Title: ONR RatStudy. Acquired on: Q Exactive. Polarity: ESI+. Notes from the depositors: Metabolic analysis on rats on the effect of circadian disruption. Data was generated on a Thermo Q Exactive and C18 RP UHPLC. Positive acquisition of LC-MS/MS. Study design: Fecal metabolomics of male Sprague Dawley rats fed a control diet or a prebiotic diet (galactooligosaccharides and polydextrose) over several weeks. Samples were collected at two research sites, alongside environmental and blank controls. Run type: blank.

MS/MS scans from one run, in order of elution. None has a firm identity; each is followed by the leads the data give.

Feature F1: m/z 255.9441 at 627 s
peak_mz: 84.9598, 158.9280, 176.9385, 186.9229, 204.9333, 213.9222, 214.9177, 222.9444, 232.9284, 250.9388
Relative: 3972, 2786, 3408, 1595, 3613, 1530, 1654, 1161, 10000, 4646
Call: Reads as inorganic or metal-containing ion. Confidence 0.80.

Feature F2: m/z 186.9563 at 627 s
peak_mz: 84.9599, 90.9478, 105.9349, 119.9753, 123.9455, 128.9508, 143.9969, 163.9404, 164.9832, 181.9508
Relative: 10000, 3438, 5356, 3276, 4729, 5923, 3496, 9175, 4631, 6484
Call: Reads as inorganic or metal-containing ion. Confidence 0.80.

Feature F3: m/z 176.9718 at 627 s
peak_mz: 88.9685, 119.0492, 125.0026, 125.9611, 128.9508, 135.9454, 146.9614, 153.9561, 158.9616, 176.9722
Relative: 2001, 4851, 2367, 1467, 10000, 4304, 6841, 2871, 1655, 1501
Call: Reads as inorganic or metal-containing ion. Confidence 0.80.

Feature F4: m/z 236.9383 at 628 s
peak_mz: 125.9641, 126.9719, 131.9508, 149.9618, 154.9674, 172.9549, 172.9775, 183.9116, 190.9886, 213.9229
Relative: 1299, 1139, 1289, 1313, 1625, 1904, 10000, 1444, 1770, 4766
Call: Reads as inorganic or metal-containing ion. Confidence 0.80.

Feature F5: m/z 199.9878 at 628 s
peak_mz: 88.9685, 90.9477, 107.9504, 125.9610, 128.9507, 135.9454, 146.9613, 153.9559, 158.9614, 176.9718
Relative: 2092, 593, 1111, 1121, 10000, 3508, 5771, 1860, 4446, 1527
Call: Reads as inorganic or metal-containing ion. Confidence 0.80.

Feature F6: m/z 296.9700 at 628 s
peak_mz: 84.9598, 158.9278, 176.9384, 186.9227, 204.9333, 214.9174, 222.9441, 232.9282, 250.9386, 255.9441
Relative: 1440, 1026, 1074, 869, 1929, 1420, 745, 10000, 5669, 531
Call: Reads as inorganic or metal-containing ion. Confidence 0.80.

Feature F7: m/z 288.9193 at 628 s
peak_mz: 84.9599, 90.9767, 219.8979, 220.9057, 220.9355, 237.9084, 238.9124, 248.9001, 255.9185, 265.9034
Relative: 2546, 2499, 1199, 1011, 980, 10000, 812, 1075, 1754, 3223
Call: Reads as inorganic or metal-containing ion. Confidence 0.80.

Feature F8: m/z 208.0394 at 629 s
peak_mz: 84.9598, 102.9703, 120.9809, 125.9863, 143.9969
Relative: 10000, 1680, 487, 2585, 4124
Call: Likely calcium adduct ion: CaC7H10N3O2+. Confidence 0.80.

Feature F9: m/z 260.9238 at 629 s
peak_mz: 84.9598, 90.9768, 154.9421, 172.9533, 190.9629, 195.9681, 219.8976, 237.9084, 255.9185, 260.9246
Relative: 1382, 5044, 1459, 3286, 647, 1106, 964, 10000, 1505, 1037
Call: Reads as inorganic or metal-containing ion. Confidence 0.80.

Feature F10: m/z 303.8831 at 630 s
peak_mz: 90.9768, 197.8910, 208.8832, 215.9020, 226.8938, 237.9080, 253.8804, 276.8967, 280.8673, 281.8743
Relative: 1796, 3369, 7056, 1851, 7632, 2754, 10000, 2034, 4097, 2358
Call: Reads as inorganic or metal-containing ion. Confidence 0.80.

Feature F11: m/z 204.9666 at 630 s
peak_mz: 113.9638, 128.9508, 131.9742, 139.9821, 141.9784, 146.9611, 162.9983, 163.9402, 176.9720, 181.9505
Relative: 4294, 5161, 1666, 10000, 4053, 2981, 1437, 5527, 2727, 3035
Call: Reads as inorganic or metal-containing ion. Confidence 0.80.

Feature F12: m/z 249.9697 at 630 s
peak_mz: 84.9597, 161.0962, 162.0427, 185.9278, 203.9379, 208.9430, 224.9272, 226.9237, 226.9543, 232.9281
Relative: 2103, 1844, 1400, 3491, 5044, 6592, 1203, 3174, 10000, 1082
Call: Reads as inorganic or metal-containing ion. Confidence 0.80.

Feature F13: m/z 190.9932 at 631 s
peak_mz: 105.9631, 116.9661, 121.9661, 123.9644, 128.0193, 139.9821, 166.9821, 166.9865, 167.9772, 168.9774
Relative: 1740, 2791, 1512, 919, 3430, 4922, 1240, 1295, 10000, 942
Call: Reads as inorganic or metal-containing ion. Confidence 0.80.

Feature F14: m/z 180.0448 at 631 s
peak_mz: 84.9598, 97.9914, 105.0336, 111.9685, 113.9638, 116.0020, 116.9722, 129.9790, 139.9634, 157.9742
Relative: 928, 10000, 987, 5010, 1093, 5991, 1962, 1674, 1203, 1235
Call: Likely calcium adduct ion: CaC6H10N3O+. This scan alone may not settle the call. Confidence 0.77.

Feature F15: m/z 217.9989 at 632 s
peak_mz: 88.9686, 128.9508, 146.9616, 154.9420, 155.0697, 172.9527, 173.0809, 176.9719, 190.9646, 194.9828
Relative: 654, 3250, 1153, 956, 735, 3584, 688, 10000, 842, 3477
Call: Reads as inorganic or metal-containing ion. Confidence 0.80.
